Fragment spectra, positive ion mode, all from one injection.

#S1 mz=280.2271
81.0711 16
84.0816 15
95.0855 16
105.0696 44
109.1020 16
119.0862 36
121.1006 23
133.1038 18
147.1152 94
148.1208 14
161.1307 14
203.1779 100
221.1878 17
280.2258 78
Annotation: Ion formula C17H30NO2+; adduct and structure open. A better scan would help confirm this. It comes off at 7.5 min.

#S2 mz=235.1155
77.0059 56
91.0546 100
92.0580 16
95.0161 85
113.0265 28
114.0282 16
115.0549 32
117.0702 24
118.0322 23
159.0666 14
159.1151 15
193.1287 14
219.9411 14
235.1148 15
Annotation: Small ions: 117.0702 C9H9+, 115.0549 C9H7+, 91.0546 C7H7+. Formula: undetermined. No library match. It comes off at 7.5 min.

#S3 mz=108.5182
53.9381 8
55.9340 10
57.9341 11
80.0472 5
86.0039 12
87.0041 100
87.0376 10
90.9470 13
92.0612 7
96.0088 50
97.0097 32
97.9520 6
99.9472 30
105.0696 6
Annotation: Formula: undetermined. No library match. It comes off at 7.6 min.

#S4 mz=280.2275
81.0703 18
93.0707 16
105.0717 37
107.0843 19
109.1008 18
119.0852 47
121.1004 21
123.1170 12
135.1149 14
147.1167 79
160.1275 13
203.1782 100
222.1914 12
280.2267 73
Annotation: Ion formula probably C17H30NO2+. A better scan would help confirm this. It comes off at 7.5 min.

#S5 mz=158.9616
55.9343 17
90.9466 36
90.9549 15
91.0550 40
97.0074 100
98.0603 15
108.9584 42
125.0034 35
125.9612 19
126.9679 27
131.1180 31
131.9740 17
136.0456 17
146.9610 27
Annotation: Reads as inorganic or metal-containing ion. A better scan would help confirm this. It comes off at 7.7 min.

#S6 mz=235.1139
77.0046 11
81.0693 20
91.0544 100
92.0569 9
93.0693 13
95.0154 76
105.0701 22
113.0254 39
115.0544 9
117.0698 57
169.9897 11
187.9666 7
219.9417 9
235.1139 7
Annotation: Small ions: 117.0698 C9H9+, 115.0544 C9H7+, 105.0701 C8H9+, 93.0693 C7H9+, 91.0544 C7H7+, 81.0693 C6H9+. Formula: undetermined. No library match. It comes off at 7.6 min.

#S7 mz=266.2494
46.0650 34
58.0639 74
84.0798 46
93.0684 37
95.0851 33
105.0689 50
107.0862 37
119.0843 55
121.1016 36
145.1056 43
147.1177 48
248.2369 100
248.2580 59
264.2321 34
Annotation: Small ions: 121.1016 C9H13+, 107.0862 C8H11+, 46.0650 C2H8N+. Formula: undetermined. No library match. It comes off at 7.5 min.

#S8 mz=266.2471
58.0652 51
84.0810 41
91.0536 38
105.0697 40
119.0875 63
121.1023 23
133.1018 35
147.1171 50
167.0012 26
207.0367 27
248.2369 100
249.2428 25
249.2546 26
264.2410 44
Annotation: Ion formula C17H32NO+; adduct and structure open. Much of the strong signal is not assigned to this ion. It comes off at 7.5 min.

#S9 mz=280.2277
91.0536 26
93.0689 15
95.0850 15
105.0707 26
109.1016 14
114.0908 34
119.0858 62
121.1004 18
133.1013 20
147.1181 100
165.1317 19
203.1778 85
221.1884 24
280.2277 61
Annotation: Ion formula C17H30NO2+; adduct and structure open. A better scan would help confirm this. It comes off at 7.7 min.

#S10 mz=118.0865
51.9408 13
55.9368 25
58.0648 68 C3H8N+ (loss of C2H4O2)
59.0738 90
60.0452 23 C2H6NO+ (loss of C3H6O)
72.0295 14
72.0806 22 C4H10N+ (loss of CH2O2)
72.9365 33
74.9299 15
91.0564 34
108.9603 29
110.9573 23
115.0536 9
118.0857 100 C5H12NO2+ (precursor)
Annotation: Ion formula probably C5H12NO2+. It comes off at 7.6 min.

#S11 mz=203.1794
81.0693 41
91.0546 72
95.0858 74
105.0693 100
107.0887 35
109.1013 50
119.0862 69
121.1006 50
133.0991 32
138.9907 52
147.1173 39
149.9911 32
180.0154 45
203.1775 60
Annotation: Precursor loses C4H8 to 147.1173. Ranked ion formulas (unconfirmed): C15H23+, score 0.83. If C15H23+: main product ions: 147.1173 C11H15+, 121.1006 C9H13+, 119.0862 C9H11+, 109.1013 C8H13+, 105.0693 C8H9+, 95.0858 C7H11+, 91.0546 C7H7+, 81.0693 C6H9+. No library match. It comes off at 7.7 min.

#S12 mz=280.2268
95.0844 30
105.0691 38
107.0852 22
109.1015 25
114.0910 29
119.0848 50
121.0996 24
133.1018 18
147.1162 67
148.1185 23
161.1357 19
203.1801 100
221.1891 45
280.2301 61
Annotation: Ranked ion formulas (unconfirmed): C17H30NO2+, score 0.63. Top candidate: [M+H]+ of C17H29NO2. If C17H30NO2+: fragment formulas: 221.1891 C15H25O+, 203.1801 C15H23+, 147.1162 C11H15+, 133.1018 C10H13+, 119.0848 C9H11+, 114.0910 C6H12NO+, 109.1015 C8H13+, 107.0852 C8H11+, 105.0691 C8H9+. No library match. It comes off at 7.7 min.

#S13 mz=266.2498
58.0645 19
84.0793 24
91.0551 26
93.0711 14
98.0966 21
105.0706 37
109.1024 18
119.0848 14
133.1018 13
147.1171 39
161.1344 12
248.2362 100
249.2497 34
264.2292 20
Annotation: Small ions: 98.0966 C6H12N+, 58.0645 C3H8N+. Formula: undetermined. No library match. It comes off at 7.5 min.

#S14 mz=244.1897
55.0540 34 C4H7+
81.0704 38 C6H9+
83.0861 27 C6H11+
95.0850 41 C7H11+
97.1011 30 C7H13+
98.0621 28
100.0759 24 C5H10NO+
120.0812 45 C8H10N+
142.1251 27
163.1476 50 C12H19+ (loss of CH7NO3)
180.1750 67 C12H22N+ (loss of CH2O2 + H2O)
181.1581 25 C12H21O+ (loss of CH5NO2)
198.1886 23
226.1797 100 C13H24NO2+ (loss of H2O)
Annotation: Ion C13H26NO3+, likely [M+H]+ of C13H25NO3; structure open. It comes off at 7.8 min.
Candidates for C13H25NO3 [M+H]+, with the chance of each: N-Undecanoylglycine, CCCCCCCCCCC(=O)NCC(=O)O (14%) | not listed (86%)

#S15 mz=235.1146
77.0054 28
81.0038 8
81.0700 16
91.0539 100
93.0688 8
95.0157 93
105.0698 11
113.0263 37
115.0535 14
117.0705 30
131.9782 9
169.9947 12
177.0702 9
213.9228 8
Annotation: Small ions: 117.0705 C9H9+, 115.0535 C9H7+, 105.0698 C8H9+, 91.0539 C7H7+, 81.0700 C6H9+. Formula: undetermined. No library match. It comes off at 7.7 min.

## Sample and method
Sample origin: Dictyotales
Acquired on: UHPLC-ESI-MS qTof
Preparation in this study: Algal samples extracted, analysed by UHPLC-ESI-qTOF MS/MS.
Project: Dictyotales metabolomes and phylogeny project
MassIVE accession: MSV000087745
